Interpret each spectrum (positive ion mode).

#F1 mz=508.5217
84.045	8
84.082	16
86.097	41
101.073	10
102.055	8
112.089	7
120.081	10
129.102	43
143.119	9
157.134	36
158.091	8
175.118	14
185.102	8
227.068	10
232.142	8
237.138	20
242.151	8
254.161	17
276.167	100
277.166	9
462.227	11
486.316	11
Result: Small ions: 102.055 C4H8NO2+, 101.073 C4H9N2O+, 86.097 C5H12N+, 84.082 C5H10N+. RT 206 s.

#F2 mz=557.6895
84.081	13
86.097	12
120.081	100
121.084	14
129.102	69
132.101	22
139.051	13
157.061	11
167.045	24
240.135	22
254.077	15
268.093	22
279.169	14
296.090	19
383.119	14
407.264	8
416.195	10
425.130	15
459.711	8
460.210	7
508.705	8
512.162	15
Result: Small ions: 86.097 C5H12N+, 84.081 C5H10N+. RT 207 s.

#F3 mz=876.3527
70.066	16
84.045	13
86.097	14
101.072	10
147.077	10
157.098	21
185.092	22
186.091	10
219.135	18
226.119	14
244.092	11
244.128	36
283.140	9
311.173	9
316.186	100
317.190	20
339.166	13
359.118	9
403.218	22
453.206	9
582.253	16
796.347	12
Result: Small ions: 101.072 C4H9N2O+, 86.097 C5H12N+, 70.066 C4H8N+. RT 210 s.

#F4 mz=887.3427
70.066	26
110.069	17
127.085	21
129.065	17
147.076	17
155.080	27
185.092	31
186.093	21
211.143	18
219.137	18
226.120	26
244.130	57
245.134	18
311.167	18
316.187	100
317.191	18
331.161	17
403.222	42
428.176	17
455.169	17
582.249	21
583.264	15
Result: Small ions: 70.066 C4H8N+. RT 211 s.

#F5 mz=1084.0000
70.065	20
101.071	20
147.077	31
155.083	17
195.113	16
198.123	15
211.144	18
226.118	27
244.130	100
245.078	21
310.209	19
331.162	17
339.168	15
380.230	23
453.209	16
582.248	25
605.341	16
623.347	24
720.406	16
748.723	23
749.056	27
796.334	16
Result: Small ions: 101.071 C4H9N2O+, 70.065 C4H8N+. RT 212 s.

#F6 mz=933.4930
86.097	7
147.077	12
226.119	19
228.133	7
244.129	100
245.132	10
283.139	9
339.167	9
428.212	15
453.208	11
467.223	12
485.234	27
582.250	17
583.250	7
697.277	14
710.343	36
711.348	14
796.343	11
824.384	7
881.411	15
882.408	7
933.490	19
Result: Small ions: 86.097 C5H12N+. RT 216 s.

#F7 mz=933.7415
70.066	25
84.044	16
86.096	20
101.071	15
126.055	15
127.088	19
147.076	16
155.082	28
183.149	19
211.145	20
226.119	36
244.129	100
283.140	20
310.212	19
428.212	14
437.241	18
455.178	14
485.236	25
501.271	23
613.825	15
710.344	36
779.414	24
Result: Small ions: 101.071 C4H9N2O+, 86.096 C5H12N+, 70.066 C4H8N+. RT 217 s.

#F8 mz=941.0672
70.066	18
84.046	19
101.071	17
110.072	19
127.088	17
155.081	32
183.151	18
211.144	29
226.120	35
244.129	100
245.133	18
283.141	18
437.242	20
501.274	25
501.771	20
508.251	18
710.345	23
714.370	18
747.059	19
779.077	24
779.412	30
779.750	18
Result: Small ions: 101.071 C4H9N2O+, 84.046 C4H6NO+, 70.066 C4H8N+. RT 217 s.

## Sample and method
Organism: Homo sapiens
Mass spectrometer: maXis
Study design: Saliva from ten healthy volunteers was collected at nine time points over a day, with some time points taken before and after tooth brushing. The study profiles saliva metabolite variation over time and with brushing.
Time: time point 6
Material: saliva
Extract: methanol
Title: SEED - Saliva Metabolomics
Keywords: SEED, Saliva
